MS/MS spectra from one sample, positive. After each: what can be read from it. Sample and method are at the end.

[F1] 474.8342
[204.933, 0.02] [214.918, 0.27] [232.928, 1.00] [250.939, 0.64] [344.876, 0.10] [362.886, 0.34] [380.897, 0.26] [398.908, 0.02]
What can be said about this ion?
Likely inorganic or metal-containing ion. Estimated probability 0.80. Elutes at 1.7 min.

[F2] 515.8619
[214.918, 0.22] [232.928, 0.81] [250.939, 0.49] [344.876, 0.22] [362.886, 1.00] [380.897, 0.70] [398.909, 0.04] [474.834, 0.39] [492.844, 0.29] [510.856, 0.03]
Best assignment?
Likely inorganic or metal-containing ion. Estimated probability 0.80. Elutes at 1.7 min.

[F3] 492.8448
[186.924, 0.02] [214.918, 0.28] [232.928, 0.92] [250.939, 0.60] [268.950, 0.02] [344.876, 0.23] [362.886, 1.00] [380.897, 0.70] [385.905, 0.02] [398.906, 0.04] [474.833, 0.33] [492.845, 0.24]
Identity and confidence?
Likely inorganic or metal-containing ion. Estimated probability 0.80. Elutes at 1.7 min.

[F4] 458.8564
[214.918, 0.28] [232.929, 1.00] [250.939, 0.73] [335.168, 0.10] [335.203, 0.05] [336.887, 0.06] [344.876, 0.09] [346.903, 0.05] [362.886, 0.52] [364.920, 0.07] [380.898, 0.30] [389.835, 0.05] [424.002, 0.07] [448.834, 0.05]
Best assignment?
Likely inorganic or metal-containing ion. Estimated probability 0.80. Elutes at 1.7 min.

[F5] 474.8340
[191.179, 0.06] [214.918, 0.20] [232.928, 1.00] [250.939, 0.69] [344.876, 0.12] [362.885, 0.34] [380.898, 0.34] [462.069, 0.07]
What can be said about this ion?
Likely inorganic or metal-containing ion. Estimated probability 0.80. Elutes at 1.7 min.

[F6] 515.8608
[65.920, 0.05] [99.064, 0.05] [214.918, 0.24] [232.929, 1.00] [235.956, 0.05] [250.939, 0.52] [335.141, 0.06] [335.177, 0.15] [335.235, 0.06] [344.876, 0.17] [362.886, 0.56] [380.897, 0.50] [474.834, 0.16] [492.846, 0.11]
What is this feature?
Likely inorganic or metal-containing ion. Estimated probability 0.80. Elutes at 1.7 min.

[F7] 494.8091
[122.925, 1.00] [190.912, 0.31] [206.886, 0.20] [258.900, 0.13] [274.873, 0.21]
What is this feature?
Likely inorganic or metal-containing ion. Estimated probability 0.80. Elutes at 1.8 min.

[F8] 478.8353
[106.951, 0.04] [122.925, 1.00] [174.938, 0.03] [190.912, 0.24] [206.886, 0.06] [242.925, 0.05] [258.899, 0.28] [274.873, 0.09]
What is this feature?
Likely inorganic or metal-containing ion. Estimated probability 0.80. Elutes at 1.8 min.

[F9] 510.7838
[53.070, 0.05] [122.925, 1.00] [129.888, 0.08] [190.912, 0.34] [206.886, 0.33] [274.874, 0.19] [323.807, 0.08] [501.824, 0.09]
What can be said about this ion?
Likely inorganic or metal-containing ion. Estimated probability 0.80. Elutes at 1.8 min.

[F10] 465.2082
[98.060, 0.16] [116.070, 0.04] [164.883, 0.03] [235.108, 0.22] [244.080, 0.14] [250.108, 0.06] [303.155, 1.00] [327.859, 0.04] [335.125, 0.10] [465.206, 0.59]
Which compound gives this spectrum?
[M+H]+ of C19H32N2O11; a weak lead is COC1=C(NC(CCC(N)=O)COC2OC(CO)C(O)C(O)C2O)CC(O)(CO)CC1=O or something close to it. Estimated probability 0.51. Elutes at 1.9 min.
Annotated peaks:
- 98.060: C5H8NO+
- 116.070: C5H10NO2+
- 235.108: C12H15N2O3+
- 250.108: C13H16NO4+
- 303.155: C13H23N2O6+
- 335.125: C16H19N2O6+
- 465.206: C19H33N2O11+ precursor
Candidates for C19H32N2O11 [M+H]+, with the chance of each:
- COC1=C(NC(CCC(N)=O)COC2OC(CO)C(O)C(O)C2O)CC(O)(CO)CC1=O, p=38%
- COC1=C(NC(CCC(N)=O)COC2C(CO)OC(O)C(O)C2O)CC(O)(CO)CC1=O, p=18%
- COC1=C(NC(CO)CCC(N)=O)CC(CO)(OC2C(CO)OC(O)C(O)C2O)CC1=O, p=3%
- none of these, p=41%

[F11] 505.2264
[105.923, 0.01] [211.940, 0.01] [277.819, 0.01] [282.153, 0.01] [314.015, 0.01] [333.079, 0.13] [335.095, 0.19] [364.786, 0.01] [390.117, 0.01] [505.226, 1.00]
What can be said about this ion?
Tentative composition C21H38NaO12+. Estimated probability 0.77. Elutes at 3.4 min.
Annotated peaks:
- 333.079: C11H18NaO10+
- 335.095: C11H20NaO10+
- 505.226: C21H38NaO12+ precursor
Candidates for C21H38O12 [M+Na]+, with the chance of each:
- CC(C)(O)C1CCC(C)(OC2OC(COC3OCC(O)C(O)C3O)C(O)C(O)C2O)C(O)C1, p=27%
- none of these, p=73%

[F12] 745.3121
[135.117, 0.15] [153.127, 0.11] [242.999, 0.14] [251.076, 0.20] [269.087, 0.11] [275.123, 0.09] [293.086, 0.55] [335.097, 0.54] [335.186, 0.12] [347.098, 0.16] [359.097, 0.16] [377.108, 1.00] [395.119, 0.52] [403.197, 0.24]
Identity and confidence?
By mass alone: 135.117 C10H15+. No confident formula. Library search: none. Elutes at 3.4 min.

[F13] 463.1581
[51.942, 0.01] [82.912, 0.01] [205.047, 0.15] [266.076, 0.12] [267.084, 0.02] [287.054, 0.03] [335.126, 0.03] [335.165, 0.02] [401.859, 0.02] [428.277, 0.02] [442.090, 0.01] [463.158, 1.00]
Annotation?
Tentatively COc1cc(C(O)C(CO)Oc2c(OC)cc(C(O)C(O)CO)cc2OC)ccc1O (C21H28O10, [M+Na]+). Estimated probability 0.57. Elutes at 3.5 min.
Annotated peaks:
- 205.047: C9H10NaO4+
- 266.076: C11H15NaO6+•
- 267.084: C11H16NaO6+
- 287.054: C13H12NaO6+
- 463.158: C21H28NaO10+ precursor
Candidates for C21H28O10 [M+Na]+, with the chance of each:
- COc1cc(C(O)C(CO)Oc2c(OC)cc(C(O)C(O)CO)cc2OC)ccc1O, p=57%
- none of these, p=43%

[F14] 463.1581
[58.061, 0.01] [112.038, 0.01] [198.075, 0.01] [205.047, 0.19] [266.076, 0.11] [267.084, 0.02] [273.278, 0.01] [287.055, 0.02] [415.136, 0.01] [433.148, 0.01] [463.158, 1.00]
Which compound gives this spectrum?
Tentatively COc1cc(C(O)C(CO)Oc2c(OC)cc(C(O)C(O)CO)cc2OC)ccc1O (C21H28O10, [M+Na]+). Estimated probability 0.60. Elutes at 3.5 min.
Annotated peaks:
- 205.047: C9H10NaO4+
- 266.076: C11H15NaO6+•
- 267.084: C11H16NaO6+
- 415.136: C20H24NaO8+ (CH4O2 lost)
- 433.148: C20H26NaO9+ (CH2O lost)
- 463.158: C21H28NaO10+ precursor
Candidates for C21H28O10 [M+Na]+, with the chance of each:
- COc1cc(C(O)C(CO)Oc2c(OC)cc(C(O)C(O)CO)cc2OC)ccc1O, p=60%
- none of these, p=40%

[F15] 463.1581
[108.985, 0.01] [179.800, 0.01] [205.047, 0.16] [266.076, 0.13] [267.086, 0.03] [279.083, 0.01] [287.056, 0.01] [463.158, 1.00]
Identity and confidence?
Tentatively COc1cc(C(O)C(CO)Oc2c(OC)cc(C(O)C(O)CO)cc2OC)ccc1O (C21H28O10, [M+Na]+). Estimated probability 0.60. Elutes at 3.6 min.
Annotated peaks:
- 205.047: C9H10NaO4+
- 266.076: C11H15NaO6+•
- 463.158: C21H28NaO10+ precursor
Candidates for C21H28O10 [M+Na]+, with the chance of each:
- COc1cc(C(O)C(CO)Oc2c(OC)cc(C(O)C(O)CO)cc2OC)ccc1O, p=60%
- none of these, p=40%

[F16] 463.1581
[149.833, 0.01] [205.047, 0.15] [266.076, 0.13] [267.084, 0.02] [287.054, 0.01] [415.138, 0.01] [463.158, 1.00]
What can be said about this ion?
Tentatively COc1cc(C(O)C(CO)Oc2c(OC)cc(C(O)C(O)CO)cc2OC)ccc1O (C21H28O10, [M+Na]+). Estimated probability 0.61. Elutes at 3.6 min.
Annotated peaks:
- 205.047: C9H10NaO4+
- 266.076: C11H15NaO6+•
- 267.084: C11H16NaO6+
- 287.054: C13H12NaO6+
- 415.138: C20H24NaO8+ (CH4O2 lost)
- 463.158: C21H28NaO10+ precursor
Candidates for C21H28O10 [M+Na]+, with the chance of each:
- COc1cc(C(O)C(CO)Oc2c(OC)cc(C(O)C(O)CO)cc2OC)ccc1O, p=61%
- none of these, p=39%

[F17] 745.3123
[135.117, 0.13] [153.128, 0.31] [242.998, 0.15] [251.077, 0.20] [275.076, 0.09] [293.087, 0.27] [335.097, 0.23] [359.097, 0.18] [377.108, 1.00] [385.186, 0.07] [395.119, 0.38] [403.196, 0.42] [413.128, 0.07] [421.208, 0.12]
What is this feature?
Losses from the precursor: C12H20O10 to 421.208. By mass alone: 153.128 C10H17O+, 135.117 C10H15+. No confident formula. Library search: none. Elutes at 3.6 min.

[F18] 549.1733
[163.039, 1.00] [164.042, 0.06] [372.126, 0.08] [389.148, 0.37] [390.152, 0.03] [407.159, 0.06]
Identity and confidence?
Tentative composition C25H34KO11+. This ion alone may not settle the call. Estimated probability 0.54. Elutes at 3.7 min.
Annotated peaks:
- 163.039: C9H7O3+

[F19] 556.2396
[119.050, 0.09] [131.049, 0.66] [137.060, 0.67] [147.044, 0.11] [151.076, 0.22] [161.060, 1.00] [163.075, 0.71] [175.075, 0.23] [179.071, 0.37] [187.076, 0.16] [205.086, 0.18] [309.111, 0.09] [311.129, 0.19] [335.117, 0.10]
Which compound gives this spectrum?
[M+NH4]+ of C26H34O12; a weak lead is COc1cc(C(OC2OC(CO)C(O)C(O)C2O)C(CO)Oc2ccc(C=CCO)cc2OC)ccc1O or something close to it. Estimated probability 0.53. Elutes at 3.8 min.
Annotated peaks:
- 119.050: C8H7O+
- 131.049: C9H7O+
- 137.060: C8H9O2+
- 147.044: C9H7O2+
- 151.076: C9H11O2+
- 161.060: C10H9O2+
- 163.075: C10H11O2+
- 175.075: C11H11O2+
- 179.071: C10H11O3+
- 187.076: C12H11O2+
- 205.086: C12H13O3+
Candidates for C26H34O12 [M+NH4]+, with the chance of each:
- Citrusin A, COc1cc(C=CCO)ccc1OC(CO)C(O)c1ccc(OC2OC(CO)C(O)C(O)C2O)c(OC)c1, p=30%
- COc1ccc(C(OC2OC(CO)C(O)C(O)C2O)C(CO)Oc2ccc(C=CCO)cc2OC)cc1O, p=13%
- COc1cc(C(OC2OC(CO)C(O)C(O)C2O)C(CO)Oc2ccc(C=CCO)cc2OC)ccc1O, p=11%
- COc1cc(C(O)C(CO)Oc2ccc(C=CCOC3OC(CO)C(O)C(O)C3O)cc2OC)ccc1O, p=7%
- COc1cc(C(O)C(COC2OC(CO)C(O)C(O)C2O)Oc2ccc(C=CCO)cc2OC)ccc1O, p=7%
- none of these, p=32%

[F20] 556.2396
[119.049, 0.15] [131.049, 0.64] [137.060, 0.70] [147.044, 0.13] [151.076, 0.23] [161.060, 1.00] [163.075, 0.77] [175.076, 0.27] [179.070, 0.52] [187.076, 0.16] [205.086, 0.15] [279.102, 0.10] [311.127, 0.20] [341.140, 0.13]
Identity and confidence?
[M+NH4]+ of C26H34O12; a weak lead is COc1cc(C(OC2OC(CO)C(O)C(O)C2O)C(CO)Oc2ccc(C=CCO)cc2OC)ccc1O or something close to it. Estimated probability 0.53. Elutes at 3.8 min.
Annotated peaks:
- 119.049: C8H7O+
- 131.049: C9H7O+
- 137.060: C8H9O2+
- 147.044: C9H7O2+
- 151.076: C9H11O2+
- 161.060: C10H9O2+
- 163.075: C10H11O2+
- 175.076: C11H11O2+
- 179.070: C10H11O3+
- 187.076: C12H11O2+
- 205.086: C12H13O3+
- 279.102: C18H15O3+
Candidates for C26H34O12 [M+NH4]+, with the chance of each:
- Citrusin A, COc1cc(C=CCO)ccc1OC(CO)C(O)c1ccc(OC2OC(CO)C(O)C(O)C2O)c(OC)c1, p=30%
- COc1ccc(C(OC2OC(CO)C(O)C(O)C2O)C(CO)Oc2ccc(C=CCO)cc2OC)cc1O, p=13%
- COc1cc(C(OC2OC(CO)C(O)C(O)C2O)C(CO)Oc2ccc(C=CCO)cc2OC)ccc1O, p=11%
- COc1cc(C(O)C(CO)Oc2ccc(C=CCOC3OC(CO)C(O)C(O)C3O)cc2OC)ccc1O, p=7%
- COc1cc(C(O)C(COC2OC(CO)C(O)C(O)C2O)Oc2ccc(C=CCO)cc2OC)ccc1O, p=7%
- none of these, p=32%

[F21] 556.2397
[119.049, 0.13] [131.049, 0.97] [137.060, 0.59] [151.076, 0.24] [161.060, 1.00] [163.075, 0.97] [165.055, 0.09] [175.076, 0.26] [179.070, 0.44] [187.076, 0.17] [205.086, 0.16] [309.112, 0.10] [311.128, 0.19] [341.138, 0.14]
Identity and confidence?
[M+NH4]+ of C26H34O12; a weak lead is COc1cc(C(OC2OC(CO)C(O)C(O)C2O)C(CO)Oc2ccc(C=CCO)cc2OC)ccc1O or something close to it. Estimated probability 0.53. Elutes at 3.9 min.
Annotated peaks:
- 119.049: C8H7O+
- 131.049: C9H7O+
- 137.060: C8H9O2+
- 151.076: C9H11O2+
- 161.060: C10H9O2+
- 163.075: C10H11O2+
- 165.055: C9H9O3+
- 175.076: C11H11O2+
- 179.070: C10H11O3+
- 187.076: C12H11O2+
- 205.086: C12H13O3+
Candidates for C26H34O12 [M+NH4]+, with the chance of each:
- Citrusin A, COc1cc(C=CCO)ccc1OC(CO)C(O)c1ccc(OC2OC(CO)C(O)C(O)C2O)c(OC)c1, p=30%
- COc1ccc(C(OC2OC(CO)C(O)C(O)C2O)C(CO)Oc2ccc(C=CCO)cc2OC)cc1O, p=13%
- COc1cc(C(OC2OC(CO)C(O)C(O)C2O)C(CO)Oc2ccc(C=CCO)cc2OC)ccc1O, p=11%
- COc1cc(C(O)C(CO)Oc2ccc(C=CCOC3OC(CO)C(O)C(O)C3O)cc2OC)ccc1O, p=7%
- COc1cc(C(O)C(COC2OC(CO)C(O)C(O)C2O)Oc2ccc(C=CCO)cc2OC)ccc1O, p=7%
- none of these, p=32%

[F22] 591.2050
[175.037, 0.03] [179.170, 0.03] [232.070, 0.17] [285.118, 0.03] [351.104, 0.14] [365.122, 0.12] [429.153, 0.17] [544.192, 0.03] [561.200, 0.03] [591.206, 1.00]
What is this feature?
[M+Na]+ of C27H36O13; a weak lead is Citrusin B, COc1cc(C(O)C(CO)Oc2c(OC)cc(C=CCO)cc2OC)ccc1OC1OC(CO)C(O)C(O)C1O or something close to it. Likely class: Lignan glycosides. Estimated probability 0.59. Elutes at 3.9 min.
Annotated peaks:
- 175.037: C8H8NaO3+
- 232.070: C11H13NaO4+•
- 285.118: C10H21O9+
- 365.122: C16H22NaO8+
- 429.153: C21H26NaO8+
- 544.192: C26H33NaO11+•
- 591.206: C27H36NaO13+ precursor
Candidates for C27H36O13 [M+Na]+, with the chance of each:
- Citrusin B, COc1cc(C(O)C(CO)Oc2c(OC)cc(C=CCO)cc2OC)ccc1OC1OC(CO)C(O)C(O)C1O, p=59%
- none of these, p=41%

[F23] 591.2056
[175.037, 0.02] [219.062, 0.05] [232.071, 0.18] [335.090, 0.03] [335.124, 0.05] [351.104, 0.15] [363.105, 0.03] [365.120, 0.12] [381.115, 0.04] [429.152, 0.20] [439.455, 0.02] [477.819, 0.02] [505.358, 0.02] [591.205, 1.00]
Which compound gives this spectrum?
[M+Na]+ of C27H36O13; a weak lead is Citrusin B, COc1cc(C(O)C(CO)Oc2c(OC)cc(C=CCO)cc2OC)ccc1OC1OC(CO)C(O)C(O)C1O or something close to it. Likely class: Lignan glycosides. Estimated probability 0.59. Elutes at 3.9 min.
Annotated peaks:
- 175.037: C8H8NaO3+
- 232.071: C11H13NaO4+•
- 335.090: C18H16NaO5+
- 351.104: C15H20NaO8+
- 363.105: C16H20NaO8+
- 365.120: C16H22NaO8+
- 381.115: C16H22NaO9+
- 429.152: C21H26NaO8+
- 591.205: C27H36NaO13+ precursor
Candidates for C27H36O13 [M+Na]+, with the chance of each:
- Citrusin B, COc1cc(C(O)C(CO)Oc2c(OC)cc(C=CCO)cc2OC)ccc1OC1OC(CO)C(O)C(O)C1O, p=59%
- none of these, p=41%

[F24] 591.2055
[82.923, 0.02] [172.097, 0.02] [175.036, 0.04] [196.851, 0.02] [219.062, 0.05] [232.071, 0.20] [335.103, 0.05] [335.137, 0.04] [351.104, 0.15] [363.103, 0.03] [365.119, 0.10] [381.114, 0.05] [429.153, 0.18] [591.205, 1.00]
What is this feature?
Ion formula C27H36NaO13+; adduct and structure open. A better scan would help confirm this. Elutes at 3.9 min.

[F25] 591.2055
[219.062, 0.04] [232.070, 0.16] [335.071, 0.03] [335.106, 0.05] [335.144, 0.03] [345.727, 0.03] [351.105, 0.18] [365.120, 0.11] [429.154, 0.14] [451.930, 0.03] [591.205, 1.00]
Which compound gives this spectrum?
[M+Na]+ of C27H36O13; a weak lead is Citrusin B, COc1cc(C(O)C(CO)Oc2c(OC)cc(C=CCO)cc2OC)ccc1OC1OC(CO)C(O)C(O)C1O or something close to it. Likely class: Lignan glycosides. Estimated probability 0.58. Elutes at 4.0 min.
Annotated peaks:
- 232.070: C11H13NaO4+•
- 351.105: C15H20NaO8+
- 365.120: C16H22NaO8+
- 591.205: C27H36NaO13+ precursor
Candidates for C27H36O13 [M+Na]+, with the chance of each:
- Citrusin B, COc1cc(C(O)C(CO)Oc2c(OC)cc(C=CCO)cc2OC)ccc1OC1OC(CO)C(O)C(O)C1O, p=58%
- none of these, p=42%

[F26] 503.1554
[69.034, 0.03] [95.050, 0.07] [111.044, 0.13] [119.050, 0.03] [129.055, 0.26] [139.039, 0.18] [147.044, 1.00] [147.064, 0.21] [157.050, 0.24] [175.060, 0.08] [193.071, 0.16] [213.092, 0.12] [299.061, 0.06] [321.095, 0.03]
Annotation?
Ion C25H27O11+, likely [M+H]+ of C25H26O11; structure open. Estimated probability 0.85. Elutes at 4.0 min.
Annotated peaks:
- 95.050: C6H7O+
- 111.044: C6H7O2+
- 129.055: C6H9O3+
- 139.039: C7H7O3+
- 147.044: C9H7O2+
- 157.050: C7H9O4+
- 175.060: C7H11O5+
- 193.071: C7H13O6+
- 213.092: C14H13O2+
- 299.061: C9H15O11+

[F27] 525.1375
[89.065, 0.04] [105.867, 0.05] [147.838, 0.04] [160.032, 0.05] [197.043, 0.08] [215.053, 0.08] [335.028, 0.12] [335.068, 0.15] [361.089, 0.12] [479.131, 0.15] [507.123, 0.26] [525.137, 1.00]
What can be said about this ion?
Ion formula C25H26NaO11+; adduct and structure open. A better scan would help confirm this. Elutes at 4.0 min.

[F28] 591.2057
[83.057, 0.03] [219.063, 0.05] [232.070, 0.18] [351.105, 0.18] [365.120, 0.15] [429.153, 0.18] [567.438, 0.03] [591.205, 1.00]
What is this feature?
[M+Na]+ of C27H36O13; a weak lead is Citrusin B, COc1cc(C(O)C(CO)Oc2c(OC)cc(C=CCO)cc2OC)ccc1OC1OC(CO)C(O)C(O)C1O or something close to it. Likely class: Lignan glycosides. Estimated probability 0.59. Elutes at 4.0 min.
Annotated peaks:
- 219.063: C10H12NaO4+
- 232.070: C11H13NaO4+•
- 351.105: C15H20NaO8+
- 365.120: C16H22NaO8+
- 429.153: C21H26NaO8+
- 591.205: C27H36NaO13+ precursor
Candidates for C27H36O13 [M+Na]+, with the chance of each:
- Citrusin B, COc1cc(C(O)C(CO)Oc2c(OC)cc(C=CCO)cc2OC)ccc1OC1OC(CO)C(O)C(O)C1O, p=59%
- none of these, p=41%

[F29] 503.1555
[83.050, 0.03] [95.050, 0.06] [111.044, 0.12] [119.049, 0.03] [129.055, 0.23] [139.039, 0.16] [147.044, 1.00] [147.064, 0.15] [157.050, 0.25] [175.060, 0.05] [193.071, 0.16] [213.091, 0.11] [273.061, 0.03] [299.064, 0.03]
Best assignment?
Ion C25H27O11+, likely [M+H]+ of C25H26O11; structure open. Estimated probability 0.86. Elutes at 4.0 min.
Annotated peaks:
- 95.050: C6H7O+
- 111.044: C6H7O2+
- 129.055: C6H9O3+
- 139.039: C7H7O3+
- 147.044: C9H7O2+
- 157.050: C7H9O4+
- 175.060: C7H11O5+
- 193.071: C7H13O6+
- 213.091: C14H13O2+

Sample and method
Organism or sample type: Coreopsis lanceolata
Mass spectrometer: Orbitrap Fusion
Setting: botanical garden, adult live plants
Material: leaf
Study: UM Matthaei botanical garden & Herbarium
